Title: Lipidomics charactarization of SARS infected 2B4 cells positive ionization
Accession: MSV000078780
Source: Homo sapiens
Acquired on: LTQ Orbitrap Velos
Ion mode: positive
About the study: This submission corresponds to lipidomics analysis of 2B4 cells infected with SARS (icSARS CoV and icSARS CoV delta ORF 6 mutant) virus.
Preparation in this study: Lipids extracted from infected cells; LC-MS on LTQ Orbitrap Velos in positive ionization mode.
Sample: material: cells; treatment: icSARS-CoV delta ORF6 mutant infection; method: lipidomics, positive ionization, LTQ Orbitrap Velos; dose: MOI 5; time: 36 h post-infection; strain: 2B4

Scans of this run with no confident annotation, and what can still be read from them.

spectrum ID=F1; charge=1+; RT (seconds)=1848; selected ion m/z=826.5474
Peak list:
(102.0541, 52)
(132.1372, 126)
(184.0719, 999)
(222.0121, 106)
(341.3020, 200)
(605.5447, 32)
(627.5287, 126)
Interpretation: By mass alone: 132.1372 C7H18NO+, 102.0541 C4H8NO2+.

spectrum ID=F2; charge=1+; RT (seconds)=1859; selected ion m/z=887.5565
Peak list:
(282.9900, 411)
(341.2954, 36)
(605.5849, 224)
(627.5638, 999) C40H76NaO3+
(645.6568, 41)
(869.6149, 59)
Interpretation: Likely formula C45H85O13P ([M+Na]+, ion C45H85NaO13P+). Class: Glycerophospholipids. This scan alone may not settle the call.

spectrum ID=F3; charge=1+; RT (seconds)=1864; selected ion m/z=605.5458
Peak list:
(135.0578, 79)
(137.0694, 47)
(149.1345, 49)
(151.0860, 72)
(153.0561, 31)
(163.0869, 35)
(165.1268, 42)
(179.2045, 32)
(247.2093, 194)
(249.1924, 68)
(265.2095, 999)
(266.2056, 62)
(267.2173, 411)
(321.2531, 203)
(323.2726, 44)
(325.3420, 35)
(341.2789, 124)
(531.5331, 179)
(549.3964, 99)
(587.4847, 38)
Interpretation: Best ion formula, uncertain: C39H73O4+.

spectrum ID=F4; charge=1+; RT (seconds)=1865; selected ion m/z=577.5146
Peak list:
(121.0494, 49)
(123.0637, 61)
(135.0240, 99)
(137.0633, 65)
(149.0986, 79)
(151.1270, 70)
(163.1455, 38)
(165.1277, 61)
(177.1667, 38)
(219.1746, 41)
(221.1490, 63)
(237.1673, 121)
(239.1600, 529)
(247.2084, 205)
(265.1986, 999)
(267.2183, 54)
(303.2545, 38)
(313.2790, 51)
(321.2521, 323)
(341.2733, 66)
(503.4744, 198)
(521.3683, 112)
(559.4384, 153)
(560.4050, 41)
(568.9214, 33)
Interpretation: Ion formula C37H69O4+; adduct and structure open. This scan alone may not settle the call.

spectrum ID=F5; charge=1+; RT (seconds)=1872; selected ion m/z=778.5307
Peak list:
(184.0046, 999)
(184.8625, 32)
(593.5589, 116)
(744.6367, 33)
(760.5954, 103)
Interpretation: Ion formula C44H77NO8P+; adduct and structure open. This scan alone may not settle the call.

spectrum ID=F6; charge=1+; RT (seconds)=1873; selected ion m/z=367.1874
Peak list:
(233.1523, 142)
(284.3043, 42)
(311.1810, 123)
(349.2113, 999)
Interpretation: Ion formula C23H27O4+; adduct and structure open. This scan alone may not settle the call. Much of the strong signal is not assigned to this ion.

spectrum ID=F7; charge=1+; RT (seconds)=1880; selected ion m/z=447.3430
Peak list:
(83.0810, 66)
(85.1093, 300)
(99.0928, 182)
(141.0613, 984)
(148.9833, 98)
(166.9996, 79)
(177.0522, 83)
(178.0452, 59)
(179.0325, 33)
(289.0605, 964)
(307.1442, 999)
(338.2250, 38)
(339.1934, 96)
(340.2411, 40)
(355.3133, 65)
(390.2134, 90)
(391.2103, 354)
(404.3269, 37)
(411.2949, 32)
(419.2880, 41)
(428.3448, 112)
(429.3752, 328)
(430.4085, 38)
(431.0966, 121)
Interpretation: Best ion formula, uncertain: C28H47O4+. This scan alone may not settle the call. Much of the strong signal is not assigned to this ion.

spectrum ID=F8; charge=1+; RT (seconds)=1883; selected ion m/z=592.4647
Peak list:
(104.1063, 999) C5H14NO+
(124.9990, 36)
(184.0721, 178) C5H15NO4P+
(298.3083, 40) C19H40NO+
(592.4689, 255) C32H67NO6P+ precursor
Interpretation: Likely formula C32H66NO6P ([M+H]+, ion C32H67NO6P+). Class: Glycerophospholipids.
